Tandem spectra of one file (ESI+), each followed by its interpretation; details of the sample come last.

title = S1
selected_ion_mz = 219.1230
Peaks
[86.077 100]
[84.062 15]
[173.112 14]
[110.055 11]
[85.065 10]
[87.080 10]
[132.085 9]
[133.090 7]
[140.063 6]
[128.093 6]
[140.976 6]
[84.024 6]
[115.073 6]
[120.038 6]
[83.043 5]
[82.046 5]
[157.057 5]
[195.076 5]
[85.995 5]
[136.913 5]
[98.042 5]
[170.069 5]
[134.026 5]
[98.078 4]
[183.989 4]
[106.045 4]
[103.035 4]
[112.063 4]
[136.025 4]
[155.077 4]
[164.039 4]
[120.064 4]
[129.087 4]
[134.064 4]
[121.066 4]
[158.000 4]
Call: Tentative composition C10H19O5+. This spectrum alone may not be enough to confirm it. Much of the strong signal is not assigned to this ion. Retention time: 1.1 min.

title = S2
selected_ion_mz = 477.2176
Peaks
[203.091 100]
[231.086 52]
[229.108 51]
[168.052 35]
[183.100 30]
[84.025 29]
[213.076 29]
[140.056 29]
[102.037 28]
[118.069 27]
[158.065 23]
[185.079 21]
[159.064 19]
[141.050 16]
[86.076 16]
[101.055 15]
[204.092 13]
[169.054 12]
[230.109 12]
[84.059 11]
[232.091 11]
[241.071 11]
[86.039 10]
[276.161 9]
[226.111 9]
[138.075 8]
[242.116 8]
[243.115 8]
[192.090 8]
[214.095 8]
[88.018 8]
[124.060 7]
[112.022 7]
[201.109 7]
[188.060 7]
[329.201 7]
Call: C19H33N4O10+; most likely C19H32N4O10 as [M+H]+. No structure assigned. A better scan would help confirm this. Estimated probability 0.86. Retention time: 1.4 min.
Assigned peaks: 124.060 C3H10NO4+; 138.075 C4H12NO4+; 140.056 C3H10NO5+; 141.050 C2H9N2O5+; 159.064 C7H11O4+; 168.052 C7H8N2O3+•; 183.100 C8H13N3O2+•; 185.079 C7H11N3O3+•; 203.091 C9H15O5+; 231.086 C10H15O6+; 276.161 C16H22NO3+

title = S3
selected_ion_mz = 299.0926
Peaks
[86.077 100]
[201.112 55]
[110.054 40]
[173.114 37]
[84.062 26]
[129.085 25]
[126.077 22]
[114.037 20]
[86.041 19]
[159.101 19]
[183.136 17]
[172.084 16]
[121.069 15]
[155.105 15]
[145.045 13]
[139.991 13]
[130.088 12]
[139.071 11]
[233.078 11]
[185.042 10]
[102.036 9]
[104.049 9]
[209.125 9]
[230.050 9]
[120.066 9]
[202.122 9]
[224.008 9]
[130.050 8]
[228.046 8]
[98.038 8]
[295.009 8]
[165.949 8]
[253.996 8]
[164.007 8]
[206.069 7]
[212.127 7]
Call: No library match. No formula scored well. Low-mass fragments fit 120.066 C4H10NO3+, 104.049 C7H6N+. Retention time: 1.4 min.

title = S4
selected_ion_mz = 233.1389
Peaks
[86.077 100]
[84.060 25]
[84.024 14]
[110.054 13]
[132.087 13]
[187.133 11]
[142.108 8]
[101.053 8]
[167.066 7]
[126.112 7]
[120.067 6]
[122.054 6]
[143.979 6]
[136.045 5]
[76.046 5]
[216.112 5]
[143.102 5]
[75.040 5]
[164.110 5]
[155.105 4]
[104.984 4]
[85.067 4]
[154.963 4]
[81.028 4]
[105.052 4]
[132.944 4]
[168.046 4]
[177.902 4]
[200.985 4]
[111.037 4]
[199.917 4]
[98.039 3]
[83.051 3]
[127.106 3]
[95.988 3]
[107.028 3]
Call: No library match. No formula scored well. Precursor loses CH2O2 to 187.133. Retention time: 1.2 min.

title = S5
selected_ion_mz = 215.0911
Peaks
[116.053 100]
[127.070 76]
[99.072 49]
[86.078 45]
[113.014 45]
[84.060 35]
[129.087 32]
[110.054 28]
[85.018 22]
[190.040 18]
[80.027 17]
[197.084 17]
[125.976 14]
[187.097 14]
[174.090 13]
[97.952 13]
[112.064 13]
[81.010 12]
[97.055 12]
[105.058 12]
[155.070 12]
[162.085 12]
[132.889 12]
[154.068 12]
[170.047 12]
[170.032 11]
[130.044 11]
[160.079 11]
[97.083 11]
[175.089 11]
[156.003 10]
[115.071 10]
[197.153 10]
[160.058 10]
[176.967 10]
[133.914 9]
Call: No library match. No formula scored well. Precursor loses CO to 187.097, C2H4O2 to 155.070. Retention time: 1.3 min.

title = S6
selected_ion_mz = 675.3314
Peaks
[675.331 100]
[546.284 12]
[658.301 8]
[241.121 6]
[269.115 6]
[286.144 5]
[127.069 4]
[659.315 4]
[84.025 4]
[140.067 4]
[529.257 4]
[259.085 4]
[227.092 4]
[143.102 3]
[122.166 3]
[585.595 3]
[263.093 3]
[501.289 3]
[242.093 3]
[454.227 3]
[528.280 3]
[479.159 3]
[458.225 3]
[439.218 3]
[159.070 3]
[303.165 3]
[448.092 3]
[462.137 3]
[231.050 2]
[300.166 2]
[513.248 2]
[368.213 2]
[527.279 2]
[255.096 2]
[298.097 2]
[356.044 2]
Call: C27H47N8O12+; most likely C27H46N8O12 as [M+H]+. No structure assigned. A better scan would help confirm this. Estimated probability 0.79. Retention time: 1.3 min.
Ranked candidates for C27H46N8O12 [M+H]+: CC(C)CC(NC(=O)C(CCC(=O)O)NC(=O)C(N)CCCN=C(N)N)C(=O)NC(CCC(=O)O)C(=O)NC(CCC(=O)O)C(=O)O, p=0.12; CCC(C)C(NC(=O)C(CCC(=O)O)NC(=O)C(N)CCCNC(=N)N)C(=O)NC(CCC(=O)O)C(=O)NC(CCC(=O)O)C(=O)O (in silico), p=0.03; none of these, p=0.85
Assigned peaks: 231.050 C9H11O7+; 242.093 C13H12N3O2+; 269.115 C13H13N6O+; 286.144 C17H20NO3+; 298.097 C19H12N3O+; 448.092 C14H18N5O12+; 462.137 C17H24N3O12+; 479.159 C17H27N4O12+; 529.257 C17H37N8O11+; 658.301 C27H44N7O12+; 659.315 C27H45N7O12+•; 675.331 C27H47N8O12+ (precursor)

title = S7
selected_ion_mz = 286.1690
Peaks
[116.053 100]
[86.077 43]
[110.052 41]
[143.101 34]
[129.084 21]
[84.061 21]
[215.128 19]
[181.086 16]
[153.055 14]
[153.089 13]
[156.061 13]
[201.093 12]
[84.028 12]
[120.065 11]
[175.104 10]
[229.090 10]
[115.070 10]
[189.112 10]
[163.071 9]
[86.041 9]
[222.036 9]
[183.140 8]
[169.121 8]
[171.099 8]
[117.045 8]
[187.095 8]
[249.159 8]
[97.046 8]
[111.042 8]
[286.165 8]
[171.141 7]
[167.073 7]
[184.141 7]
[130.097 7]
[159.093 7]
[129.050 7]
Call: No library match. No formula scored well. Low-mass fragments fit 130.097 C5H12N3O+. Retention time: 1.1 min.

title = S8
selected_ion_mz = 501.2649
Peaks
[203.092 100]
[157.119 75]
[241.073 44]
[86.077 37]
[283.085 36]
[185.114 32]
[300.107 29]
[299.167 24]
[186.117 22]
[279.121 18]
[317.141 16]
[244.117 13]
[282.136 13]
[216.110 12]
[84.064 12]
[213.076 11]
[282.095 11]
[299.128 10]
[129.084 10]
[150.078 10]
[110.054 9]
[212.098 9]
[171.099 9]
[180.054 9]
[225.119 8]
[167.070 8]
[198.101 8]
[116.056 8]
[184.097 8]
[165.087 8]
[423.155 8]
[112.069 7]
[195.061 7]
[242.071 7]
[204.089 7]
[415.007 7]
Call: C21H37N6O8+; most likely C21H36N6O8 as [M+H]+. No structure assigned. A better scan would help confirm this. Estimated probability 0.82. Retention time: 1.4 min.
Assigned peaks: 150.078 C6H8N5+; 165.087 C5H13N2O4+; 167.070 C9H11O3+; 184.097 C9H14NO3+; 185.114 C6H13N6O+; 195.061 C5H11N2O6+; 204.089 C9H10N5O+; 216.110 C7H14N5O3+; 225.119 C6H17N4O5+; 244.117 C11H18NO5+; 279.121 C11H15N6O3+; 282.095 C8H16N3O8+; 299.167 C8H23N6O6+; 317.141 C7H21N6O8+

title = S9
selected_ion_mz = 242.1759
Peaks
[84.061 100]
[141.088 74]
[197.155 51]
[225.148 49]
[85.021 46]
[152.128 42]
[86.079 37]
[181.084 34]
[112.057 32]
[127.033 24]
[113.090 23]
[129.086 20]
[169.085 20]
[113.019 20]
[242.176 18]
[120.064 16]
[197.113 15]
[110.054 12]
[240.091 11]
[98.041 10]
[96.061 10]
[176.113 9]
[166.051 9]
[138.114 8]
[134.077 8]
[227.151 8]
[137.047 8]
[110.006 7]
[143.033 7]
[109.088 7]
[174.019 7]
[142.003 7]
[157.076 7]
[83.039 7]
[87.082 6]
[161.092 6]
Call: Tentative composition C13H24NO3+. Much of the strong signal is not assigned to this ion. Retention time: 1.2 min.

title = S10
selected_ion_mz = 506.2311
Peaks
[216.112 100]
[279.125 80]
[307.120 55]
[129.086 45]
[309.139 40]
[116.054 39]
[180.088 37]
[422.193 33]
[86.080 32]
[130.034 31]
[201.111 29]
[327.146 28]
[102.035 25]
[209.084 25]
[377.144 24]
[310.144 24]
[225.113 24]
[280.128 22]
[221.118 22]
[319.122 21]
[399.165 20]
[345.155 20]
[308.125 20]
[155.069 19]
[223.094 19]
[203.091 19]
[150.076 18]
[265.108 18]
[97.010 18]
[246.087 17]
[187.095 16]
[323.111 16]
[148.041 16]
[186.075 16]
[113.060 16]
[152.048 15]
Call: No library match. No formula scored well. Low-mass fragments fit 113.060 C6H9O2+, 102.035 C7H4N+. Retention time: 1.3 min.

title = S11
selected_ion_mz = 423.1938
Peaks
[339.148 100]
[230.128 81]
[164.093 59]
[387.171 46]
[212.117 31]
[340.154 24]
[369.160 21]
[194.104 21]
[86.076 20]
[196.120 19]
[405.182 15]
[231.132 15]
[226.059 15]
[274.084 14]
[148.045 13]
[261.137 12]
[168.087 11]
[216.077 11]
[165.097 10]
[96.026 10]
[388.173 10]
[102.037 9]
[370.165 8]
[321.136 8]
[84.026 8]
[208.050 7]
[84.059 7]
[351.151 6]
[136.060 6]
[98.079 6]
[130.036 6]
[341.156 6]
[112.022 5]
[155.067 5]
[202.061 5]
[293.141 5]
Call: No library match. No formula scored well. Precursor loses H2O to 405.182, 2 H2O to 387.171. Retention time: 0.9 min.

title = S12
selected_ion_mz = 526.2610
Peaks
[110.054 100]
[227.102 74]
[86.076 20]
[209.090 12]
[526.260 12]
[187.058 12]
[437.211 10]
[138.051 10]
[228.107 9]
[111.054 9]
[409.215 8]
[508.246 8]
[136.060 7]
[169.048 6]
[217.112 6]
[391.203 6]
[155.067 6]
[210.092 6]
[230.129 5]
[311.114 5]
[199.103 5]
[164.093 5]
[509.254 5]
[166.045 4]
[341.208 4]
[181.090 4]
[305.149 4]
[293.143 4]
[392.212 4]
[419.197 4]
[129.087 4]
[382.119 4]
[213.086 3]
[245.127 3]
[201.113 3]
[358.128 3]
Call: Ion formula C22H36N7O8+; adduct and structure open. A better scan would help confirm this. Much of the strong signal is not assigned to this ion. Retention time: 1.4 min.

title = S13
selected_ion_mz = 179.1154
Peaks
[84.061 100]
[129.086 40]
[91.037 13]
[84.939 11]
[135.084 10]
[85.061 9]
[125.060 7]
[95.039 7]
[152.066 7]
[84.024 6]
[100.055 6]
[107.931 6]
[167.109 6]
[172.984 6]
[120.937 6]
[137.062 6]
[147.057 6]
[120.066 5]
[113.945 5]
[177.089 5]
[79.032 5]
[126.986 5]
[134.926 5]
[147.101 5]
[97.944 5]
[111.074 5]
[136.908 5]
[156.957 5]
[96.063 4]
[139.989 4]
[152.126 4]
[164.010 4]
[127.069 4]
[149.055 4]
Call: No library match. No formula scored well. Low-mass fragments fit 120.066 C4H10NO3+. Retention time: 1.3 min.

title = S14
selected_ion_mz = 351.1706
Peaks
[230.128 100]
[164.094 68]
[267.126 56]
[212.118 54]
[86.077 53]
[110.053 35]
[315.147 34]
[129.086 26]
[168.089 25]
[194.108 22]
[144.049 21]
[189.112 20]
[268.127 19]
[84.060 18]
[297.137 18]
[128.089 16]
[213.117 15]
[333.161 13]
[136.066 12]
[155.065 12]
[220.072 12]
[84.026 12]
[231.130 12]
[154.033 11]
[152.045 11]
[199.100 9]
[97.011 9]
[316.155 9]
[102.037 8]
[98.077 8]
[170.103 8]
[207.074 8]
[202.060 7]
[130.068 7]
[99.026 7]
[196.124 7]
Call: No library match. No formula scored well. Precursor loses H2O to 333.161. Low-mass fragments fit 170.103 C6H12N5O+. Retention time: 0.9 min.

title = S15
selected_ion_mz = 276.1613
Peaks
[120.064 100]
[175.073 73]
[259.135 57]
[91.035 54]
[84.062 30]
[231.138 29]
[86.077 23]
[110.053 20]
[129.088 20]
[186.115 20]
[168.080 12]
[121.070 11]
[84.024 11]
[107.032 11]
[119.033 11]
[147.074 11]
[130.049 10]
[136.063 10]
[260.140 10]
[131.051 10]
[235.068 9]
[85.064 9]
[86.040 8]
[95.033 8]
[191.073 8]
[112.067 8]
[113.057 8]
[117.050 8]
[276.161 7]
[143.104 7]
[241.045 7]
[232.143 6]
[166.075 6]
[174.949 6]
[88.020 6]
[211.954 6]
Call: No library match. No formula scored well. Precursor loses NH3 to 259.135. Low-mass fragments fit 130.049 C5H8NO3+. Retention time: 1.4 min.

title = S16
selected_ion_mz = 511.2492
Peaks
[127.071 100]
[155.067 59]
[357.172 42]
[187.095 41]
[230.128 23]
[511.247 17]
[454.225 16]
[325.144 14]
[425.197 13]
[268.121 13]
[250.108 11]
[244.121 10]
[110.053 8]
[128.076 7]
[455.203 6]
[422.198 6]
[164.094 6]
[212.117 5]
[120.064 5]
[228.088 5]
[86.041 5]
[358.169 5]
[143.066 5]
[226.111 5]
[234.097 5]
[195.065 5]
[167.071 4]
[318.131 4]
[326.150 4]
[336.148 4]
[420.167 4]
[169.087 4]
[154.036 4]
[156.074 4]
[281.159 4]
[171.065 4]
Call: C22H35N6O8+; most likely C22H34N6O8 as [M+H]+. No structure assigned. A better scan would help confirm this. Estimated probability 0.78. Retention time: 1.1 min.
Ranked candidates for C22H34N6O8 [M+H]+: CC(NC(=O)C1CCCN1C(=O)CNC(=O)C1CC(O)CN1C(=O)C1CCCN1C(=O)CN)C(=O)O, p=0.25; none of these, p=0.75
Assigned peaks: 167.071 C9H11O3+; 195.065 C10H11O4+; 212.117 C13H14N3+; 230.128 C13H16N3O+; 234.097 C9H16NO6+; 244.121 C14H16N2O2+•; 268.121 C16H16N2O2+•; 357.172 C10H25N6O8+; 511.247 C22H35N6O8+ (precursor)

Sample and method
Mass spectrometer: maXis
Medium: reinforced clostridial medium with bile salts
Time: 72 h anaerobic incubation
Strain: Mobiluncus mulieris UPII 28_I
Method: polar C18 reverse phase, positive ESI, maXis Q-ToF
Run type: medium control
Extract: methanol
Dataset: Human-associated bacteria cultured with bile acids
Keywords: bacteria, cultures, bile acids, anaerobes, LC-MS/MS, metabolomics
